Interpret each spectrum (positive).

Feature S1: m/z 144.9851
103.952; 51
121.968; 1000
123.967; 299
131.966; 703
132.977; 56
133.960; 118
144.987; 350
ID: Likely inorganic or metal-containing ion. Estimated probability 0.80. Elutes at 9.4 min.

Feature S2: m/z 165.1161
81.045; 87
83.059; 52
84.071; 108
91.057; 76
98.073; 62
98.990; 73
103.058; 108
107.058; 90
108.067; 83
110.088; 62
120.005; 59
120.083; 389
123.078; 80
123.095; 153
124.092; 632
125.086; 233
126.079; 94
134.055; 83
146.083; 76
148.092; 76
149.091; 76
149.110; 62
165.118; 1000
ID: Unknown. Elutes at 9.9 min.

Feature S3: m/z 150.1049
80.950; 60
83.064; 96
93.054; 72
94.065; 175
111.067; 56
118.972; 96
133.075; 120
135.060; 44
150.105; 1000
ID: No annotation. Elutes at 9.6 min.

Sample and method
Source given for the study: Homo sapiens
Acquired on: maXis
Method: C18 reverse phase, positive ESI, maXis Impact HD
Extract: SPE, 100% methanol elution
Strain: Lactobacillus gasseri EX336960VC16
Material: culture supernatant
Setting: anaerobic
Medium: reinforced clostridial medium
Title: HMP cultures full set
MassIVE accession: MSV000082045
